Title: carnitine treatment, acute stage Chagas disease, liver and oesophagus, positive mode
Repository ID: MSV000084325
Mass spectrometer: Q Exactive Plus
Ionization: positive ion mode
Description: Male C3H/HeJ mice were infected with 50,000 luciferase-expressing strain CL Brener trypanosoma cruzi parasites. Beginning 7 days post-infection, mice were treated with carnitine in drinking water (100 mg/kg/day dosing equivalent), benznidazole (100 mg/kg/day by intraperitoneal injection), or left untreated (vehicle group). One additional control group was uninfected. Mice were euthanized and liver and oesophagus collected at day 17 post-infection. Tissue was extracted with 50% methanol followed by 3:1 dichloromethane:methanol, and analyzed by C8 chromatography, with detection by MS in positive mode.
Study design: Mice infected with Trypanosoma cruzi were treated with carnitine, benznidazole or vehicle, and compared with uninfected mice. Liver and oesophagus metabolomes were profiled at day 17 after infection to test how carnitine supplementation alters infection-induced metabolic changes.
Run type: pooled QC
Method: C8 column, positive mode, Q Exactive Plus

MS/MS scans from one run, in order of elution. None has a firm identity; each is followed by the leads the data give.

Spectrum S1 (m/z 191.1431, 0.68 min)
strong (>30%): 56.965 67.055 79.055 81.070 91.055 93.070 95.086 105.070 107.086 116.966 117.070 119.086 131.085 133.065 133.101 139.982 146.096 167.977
Small ions: 133.101 C10H13+, 131.085 C10H11+, 119.086 C9H11+, 117.070 C9H9+, 107.086 C8H11+, 105.070 C8H9+, 95.086 C7H11+, 93.070 C7H9+, 91.055 C7H7+, 81.070 C6H9+, 79.055 C6H7+, 67.055 C5H7+. Often a marker: 91.055 (benzyl or tropylium); isomers are possible. Formula: undetermined. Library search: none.

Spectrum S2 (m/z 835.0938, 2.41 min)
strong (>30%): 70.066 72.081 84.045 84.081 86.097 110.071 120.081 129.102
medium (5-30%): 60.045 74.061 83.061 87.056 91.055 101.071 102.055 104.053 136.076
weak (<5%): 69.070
Small ions: 136.076 C8H10NO+, 129.102 C6H13N2O+, 120.081 C8H10N+, 110.071 C5H8N3+, 102.055 C4H8NO2+, 101.071 C4H9N2O+, 91.055 C7H7+, 87.056 C3H7N2O+, 86.097 C5H12N+, 84.081 C5H10N+, 84.045 C4H6NO+, 83.061 C4H7N2+, 74.061 C3H8NO+, 72.081 C4H10N+, 70.066 C4H8N+, 60.045 C2H6NO+. Often a marker: 120.081 (phenylalanine immonium), 110.071 (histidine immonium), 86.097 (leucine or isoleucine immonium); isomers are possible. Formula: undetermined. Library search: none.

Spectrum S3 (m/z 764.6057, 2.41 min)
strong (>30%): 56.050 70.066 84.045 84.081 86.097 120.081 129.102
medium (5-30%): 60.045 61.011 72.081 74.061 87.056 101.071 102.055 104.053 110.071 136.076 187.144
Small ions: 136.076 C8H10NO+, 129.102 C6H13N2O+, 120.081 C8H10N+, 110.071 C5H8N3+, 102.055 C4H8NO2+, 101.071 C4H9N2O+, 87.056 C3H7N2O+, 86.097 C5H12N+, 84.081 C5H10N+, 84.045 C4H6NO+, 74.061 C3H8NO+, 72.081 C4H10N+, 70.066 C4H8N+. Often a marker: 120.081 (phenylalanine immonium), 86.097 (leucine or isoleucine immonium), 84.081 (lysine or pipecolate immonium); isomers are possible. Formula: undetermined. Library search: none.

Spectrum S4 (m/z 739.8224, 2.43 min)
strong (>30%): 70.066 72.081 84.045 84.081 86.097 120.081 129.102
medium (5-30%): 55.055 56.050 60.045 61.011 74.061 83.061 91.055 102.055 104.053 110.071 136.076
Small ions: 136.076 C8H10NO+, 129.102 C6H13N2O+, 120.081 C8H10N+, 110.071 C5H8N3+, 102.055 C4H8NO2+, 91.055 C7H7+, 86.097 C5H12N+, 84.081 C5H10N+, 84.045 C4H6NO+, 83.061 C4H7N2+, 74.061 C3H8NO+, 72.081 C4H10N+, 70.066 C4H8N+, 60.045 C2H6NO+. Often a marker: 120.081 (phenylalanine immonium), 110.071 (histidine immonium), 86.097 (leucine or isoleucine immonium); isomers are possible. Formula: undetermined. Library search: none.

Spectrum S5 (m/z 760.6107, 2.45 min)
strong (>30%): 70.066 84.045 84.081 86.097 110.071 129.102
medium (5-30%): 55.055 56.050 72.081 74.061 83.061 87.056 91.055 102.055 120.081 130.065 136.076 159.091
Best ion formula, uncertain: C50H79N3NaO+. (p = 0.57).
Annotated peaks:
  159.091 C10H11N2+
  136.076 C8H10NO+
  130.065 C9H8N+
  129.102 C6H13N2O+
  120.081 C8H10N+
  110.071 C5H8N3+
  91.055 C7H7+
  87.056 C3H7N2O+
  86.097 C5H12N+
  84.081 C5H10N+
  84.045 C4H6NO+
  83.061 C4H7N2+
  74.061 C3H8NO+
  72.081 C4H10N+
  70.066 C4H8N+
  56.050 C3H6N+
  55.055 C4H7+

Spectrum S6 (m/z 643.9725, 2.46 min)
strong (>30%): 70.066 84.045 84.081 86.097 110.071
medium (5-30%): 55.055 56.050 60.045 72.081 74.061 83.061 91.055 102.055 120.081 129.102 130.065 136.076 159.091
Small ions: 159.091 C10H11N2+, 136.076 C8H10NO+, 130.065 C9H8N+, 129.102 C6H13N2O+, 120.081 C8H10N+, 110.071 C5H8N3+, 102.055 C4H8NO2+, 91.055 C7H7+, 86.097 C5H12N+, 84.081 C5H10N+, 84.045 C4H6NO+, 83.061 C4H7N2+, 74.061 C3H8NO+, 72.081 C4H10N+, 70.066 C4H8N+, 60.045 C2H6NO+. Often a marker: 120.081 (phenylalanine immonium), 110.071 (histidine immonium), 86.097 (leucine or isoleucine immonium); isomers are possible. Formula: undetermined. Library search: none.

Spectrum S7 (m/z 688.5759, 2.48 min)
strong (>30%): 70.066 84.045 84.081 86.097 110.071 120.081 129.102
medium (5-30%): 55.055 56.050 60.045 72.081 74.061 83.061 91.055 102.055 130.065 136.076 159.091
Small ions: 159.091 C10H11N2+, 136.076 C8H10NO+, 130.065 C9H8N+, 129.102 C6H13N2O+, 120.081 C8H10N+, 110.071 C5H8N3+, 102.055 C4H8NO2+, 91.055 C7H7+, 86.097 C5H12N+, 84.081 C5H10N+, 84.045 C4H6NO+, 83.061 C4H7N2+, 74.061 C3H8NO+, 72.081 C4H10N+, 70.066 C4H8N+. Often a marker: 136.076 (tyrosine immonium), 120.081 (phenylalanine immonium), 110.071 (histidine immonium); isomers are possible. Formula: undetermined. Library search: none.

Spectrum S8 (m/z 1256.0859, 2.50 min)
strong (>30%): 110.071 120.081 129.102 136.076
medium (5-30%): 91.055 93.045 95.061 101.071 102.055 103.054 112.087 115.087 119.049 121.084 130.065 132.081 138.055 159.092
Small ions: 159.092 C10H11N2+, 138.055 C7H8NO2+, 136.076 C8H10NO+, 132.081 C9H10N+, 130.065 C9H8N+, 129.102 C6H13N2O+, 120.081 C8H10N+, 115.087 C5H11N2O+, 112.087 C5H10N3+, 110.071 C5H8N3+, 103.054 C8H7+, 102.055 C4H8NO2+, 101.071 C4H9N2O+, 95.061 C5H7N2+, 93.045 C5H5N2+, 91.055 C7H7+. Often a marker: 136.076 (tyrosine immonium), 120.081 (phenylalanine immonium), 110.071 (histidine immonium); isomers are possible. Formula: undetermined. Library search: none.

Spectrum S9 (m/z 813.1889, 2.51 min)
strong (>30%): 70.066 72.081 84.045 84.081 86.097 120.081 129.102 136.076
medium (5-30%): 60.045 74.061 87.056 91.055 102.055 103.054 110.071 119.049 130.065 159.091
Small ions: 136.076 C8H10NO+, 130.065 C9H8N+, 129.102 C6H13N2O+, 120.081 C8H10N+, 110.071 C5H8N3+, 103.054 C8H7+, 102.055 C4H8NO2+, 91.055 C7H7+, 87.056 C3H7N2O+, 86.097 C5H12N+, 84.081 C5H10N+, 84.045 C4H6NO+, 74.061 C3H8NO+, 72.081 C4H10N+, 70.066 C4H8N+, 60.045 C2H6NO+. Often a marker: 136.076 (tyrosine immonium), 120.081 (phenylalanine immonium), 110.071 (histidine immonium); isomers are possible. Formula: undetermined. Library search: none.

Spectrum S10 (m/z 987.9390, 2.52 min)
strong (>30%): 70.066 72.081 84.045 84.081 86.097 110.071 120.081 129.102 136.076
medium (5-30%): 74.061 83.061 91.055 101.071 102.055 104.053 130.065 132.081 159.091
Small ions: 136.076 C8H10NO+, 132.081 C9H10N+, 130.065 C9H8N+, 129.102 C6H13N2O+, 120.081 C8H10N+, 110.071 C5H8N3+, 102.055 C4H8NO2+, 101.071 C4H9N2O+, 91.055 C7H7+, 86.097 C5H12N+, 84.081 C5H10N+, 84.045 C4H6NO+, 83.061 C4H7N2+, 74.061 C3H8NO+, 72.081 C4H10N+, 70.066 C4H8N+. Often a marker: 136.076 (tyrosine immonium), 120.081 (phenylalanine immonium), 110.071 (histidine immonium); isomers are possible. Formula: undetermined. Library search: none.

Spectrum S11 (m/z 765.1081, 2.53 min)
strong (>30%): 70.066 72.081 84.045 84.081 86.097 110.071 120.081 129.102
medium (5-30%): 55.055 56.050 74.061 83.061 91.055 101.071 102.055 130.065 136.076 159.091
Small ions: 136.076 C8H10NO+, 130.065 C9H8N+, 129.102 C6H13N2O+, 120.081 C8H10N+, 110.071 C5H8N3+, 102.055 C4H8NO2+, 101.071 C4H9N2O+, 91.055 C7H7+, 86.097 C5H12N+, 84.081 C5H10N+, 84.045 C4H6NO+, 83.061 C4H7N2+, 74.061 C3H8NO+, 72.081 C4H10N+, 70.066 C4H8N+. Often a marker: 136.076 (tyrosine immonium), 120.081 (phenylalanine immonium), 110.071 (histidine immonium); isomers are possible. Formula: undetermined. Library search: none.

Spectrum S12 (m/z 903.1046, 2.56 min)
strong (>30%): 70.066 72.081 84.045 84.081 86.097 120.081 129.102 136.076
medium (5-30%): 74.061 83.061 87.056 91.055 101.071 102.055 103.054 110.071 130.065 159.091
Small ions: 136.076 C8H10NO+, 130.065 C9H8N+, 129.102 C6H13N2O+, 120.081 C8H10N+, 110.071 C5H8N3+, 103.054 C8H7+, 102.055 C4H8NO2+, 101.071 C4H9N2O+, 91.055 C7H7+, 87.056 C3H7N2O+, 86.097 C5H12N+, 84.081 C5H10N+, 84.045 C4H6NO+, 83.061 C4H7N2+, 74.061 C3H8NO+, 72.081 C4H10N+, 70.066 C4H8N+. Often a marker: 136.076 (tyrosine immonium), 120.081 (phenylalanine immonium), 110.071 (histidine immonium); isomers are possible. Formula: undetermined. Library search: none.

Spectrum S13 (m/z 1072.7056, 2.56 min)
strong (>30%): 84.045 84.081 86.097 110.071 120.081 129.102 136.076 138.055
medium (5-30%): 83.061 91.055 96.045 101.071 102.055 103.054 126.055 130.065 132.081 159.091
Small ions: 138.055 C7H8NO2+, 136.076 C8H10NO+, 132.081 C9H10N+, 130.065 C9H8N+, 129.102 C6H13N2O+, 126.055 C6H8NO2+, 120.081 C8H10N+, 110.071 C5H8N3+, 103.054 C8H7+, 102.055 C4H8NO2+, 101.071 C4H9N2O+, 96.045 C5H6NO+, 91.055 C7H7+, 86.097 C5H12N+, 84.081 C5H10N+, 84.045 C4H6NO+, 83.061 C4H7N2+. Often a marker: 136.076 (tyrosine immonium), 120.081 (phenylalanine immonium), 110.071 (histidine immonium); isomers are possible. Formula: undetermined. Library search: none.

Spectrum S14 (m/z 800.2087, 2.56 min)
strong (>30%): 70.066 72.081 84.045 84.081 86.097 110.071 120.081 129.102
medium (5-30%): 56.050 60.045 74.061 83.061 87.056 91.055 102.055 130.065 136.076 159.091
Small ions: 136.076 C8H10NO+, 130.065 C9H8N+, 129.102 C6H13N2O+, 120.081 C8H10N+, 110.071 C5H8N3+, 102.055 C4H8NO2+, 91.055 C7H7+, 87.056 C3H7N2O+, 86.097 C5H12N+, 84.081 C5H10N+, 84.045 C4H6NO+, 83.061 C4H7N2+, 74.061 C3H8NO+, 72.081 C4H10N+, 70.066 C4H8N+, 60.045 C2H6NO+. Often a marker: 136.076 (tyrosine immonium), 120.081 (phenylalanine immonium), 110.071 (histidine immonium); isomers are possible. Formula: undetermined. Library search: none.

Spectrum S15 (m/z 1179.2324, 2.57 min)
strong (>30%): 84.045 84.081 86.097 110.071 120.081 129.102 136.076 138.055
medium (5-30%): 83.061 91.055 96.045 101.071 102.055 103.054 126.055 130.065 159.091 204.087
Small ions: 138.055 C7H8NO2+, 136.076 C8H10NO+, 130.065 C9H8N+, 129.102 C6H13N2O+, 126.055 C6H8NO2+, 120.081 C8H10N+, 110.071 C5H8N3+, 103.054 C8H7+, 102.055 C4H8NO2+, 101.071 C4H9N2O+, 96.045 C5H6NO+, 91.055 C7H7+, 86.097 C5H12N+, 84.081 C5H10N+, 84.045 C4H6NO+, 83.061 C4H7N2+. Often a marker: 136.076 (tyrosine immonium), 120.081 (phenylalanine immonium), 110.071 (histidine immonium); isomers are possible. Formula: undetermined. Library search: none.

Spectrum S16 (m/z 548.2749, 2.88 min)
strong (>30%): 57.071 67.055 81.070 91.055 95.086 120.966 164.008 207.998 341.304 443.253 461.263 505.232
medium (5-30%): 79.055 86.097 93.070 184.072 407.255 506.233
Best ion formula, uncertain: C27H44NNaO7P+. This ion alone may not settle the call. (p = 0.74).
Annotated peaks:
  443.253 C21H41NaO6P+
  207.998 C3H8NNaO6P+
  164.008 C2H8NNaO4P+
  95.086 C7H11+
  93.070 C7H9+
  91.055 C7H7+
  86.097 C5H12N+
  81.070 C6H9+
  79.055 C6H7+
  67.055 C5H7+
  57.071 C4H9+

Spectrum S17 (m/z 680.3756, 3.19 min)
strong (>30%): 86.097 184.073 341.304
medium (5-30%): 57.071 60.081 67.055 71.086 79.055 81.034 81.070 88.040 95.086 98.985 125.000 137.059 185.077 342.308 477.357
Small ions: 95.086 C7H11+, 88.040 C3H6NO2+, 86.097 C5H12N+, 81.070 C6H9+, 81.034 C5H5O+, 79.055 C6H7+, 71.086 C5H11+, 67.055 C5H7+. Formula: undetermined. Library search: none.

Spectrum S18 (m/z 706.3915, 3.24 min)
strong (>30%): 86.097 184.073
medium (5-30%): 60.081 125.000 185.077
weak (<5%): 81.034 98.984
Likely formula C34H60NO12P ([M+H]+, ion C34H61NO12P+). Likely class: Glycerophospholipids. (p = 0.78).
Annotated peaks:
  184.073 C5H15NO4P+
  125.000 C2H6O4P+
  98.984 H4O4P+
  86.097 C5H12N+
  81.034 C5H5O+
  60.081 C3H10N+

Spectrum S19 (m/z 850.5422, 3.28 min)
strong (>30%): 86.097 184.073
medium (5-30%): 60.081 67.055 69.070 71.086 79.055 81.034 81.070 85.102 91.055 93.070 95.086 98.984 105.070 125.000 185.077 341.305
Small ions: 105.070 C8H9+, 95.086 C7H11+, 93.070 C7H9+, 91.055 C7H7+, 86.097 C5H12N+, 85.102 C6H13+, 81.070 C6H9+, 81.034 C5H5O+, 79.055 C6H7+, 71.086 C5H11+, 69.070 C5H9+, 67.055 C5H7+. Formula: undetermined. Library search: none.

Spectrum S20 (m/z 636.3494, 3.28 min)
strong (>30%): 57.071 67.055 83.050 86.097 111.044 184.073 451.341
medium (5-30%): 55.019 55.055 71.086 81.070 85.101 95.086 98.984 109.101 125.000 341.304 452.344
Small ions: 111.044 C6H7O2+, 109.101 C8H13+, 95.086 C7H11+, 86.097 C5H12N+, 85.101 C6H13+, 83.050 C5H7O+, 81.070 C6H9+, 71.086 C5H11+, 67.055 C5H7+. Formula candidates: C35H51NNaO8+ (83% of fragment height). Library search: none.

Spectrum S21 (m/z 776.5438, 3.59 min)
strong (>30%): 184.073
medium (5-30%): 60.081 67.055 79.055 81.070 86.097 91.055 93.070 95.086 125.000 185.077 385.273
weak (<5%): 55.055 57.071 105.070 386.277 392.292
A weak lead: PS 35:1, C41H78NO10P, [M+H]+. (p = 0.51).
Annotated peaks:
  385.273 C18H42O6P+
  184.073 C5H15NO4P+
  125.000 C2H6O4P+
  105.070 C8H9+
  95.086 C7H11+
  93.070 C7H9+
  91.055 C7H7+
  86.097 C5H12N+
  81.070 C6H9+
  79.055 C6H7+
  67.055 C5H7+
  60.081 C3H10N+
  57.071 C4H9+
  55.055 C4H7+

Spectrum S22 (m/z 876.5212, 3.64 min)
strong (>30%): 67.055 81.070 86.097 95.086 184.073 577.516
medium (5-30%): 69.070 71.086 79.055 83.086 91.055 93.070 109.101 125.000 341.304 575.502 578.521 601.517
Small ions: 109.101 C8H13+, 95.086 C7H11+, 93.070 C7H9+, 91.055 C7H7+, 86.097 C5H12N+, 83.086 C6H11+, 81.070 C6H9+, 79.055 C6H7+, 71.086 C5H11+, 69.070 C5H9+, 67.055 C5H7+. Often a marker: 91.055 (benzyl or tropylium); isomers are possible. Formula: undetermined. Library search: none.

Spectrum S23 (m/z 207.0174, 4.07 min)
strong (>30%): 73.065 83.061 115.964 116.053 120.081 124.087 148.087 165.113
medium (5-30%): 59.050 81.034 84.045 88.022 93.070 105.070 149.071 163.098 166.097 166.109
Small ions: 84.045 C4H6NO+, 83.061 C4H7N2+. Formula: undetermined. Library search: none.

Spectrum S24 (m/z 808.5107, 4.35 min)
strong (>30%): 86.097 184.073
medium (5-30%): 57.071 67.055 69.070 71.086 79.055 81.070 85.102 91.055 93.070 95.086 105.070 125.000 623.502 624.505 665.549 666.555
Likely the lipid PS 38:6 (C44H74NO10P, [M+H]+). (p = 0.85).
Annotated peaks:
  184.073 C5H15NO4P+
  125.000 C2H6O4P+
  105.070 C8H9+
  95.086 C7H11+
  93.070 C7H9+
  91.055 C7H7+
  86.097 C5H12N+
  85.102 C6H13+
  81.070 C6H9+
  79.055 C6H7+
  71.086 C5H11+
  69.070 C5H9+
  67.055 C5H7+
  57.071 C4H9+

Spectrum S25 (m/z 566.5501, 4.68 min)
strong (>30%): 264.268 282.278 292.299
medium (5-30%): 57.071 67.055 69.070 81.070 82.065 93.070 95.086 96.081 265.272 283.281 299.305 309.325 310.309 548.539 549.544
A weak lead: Cer 36:1;O2, C36H71NO3, [M+H]+.
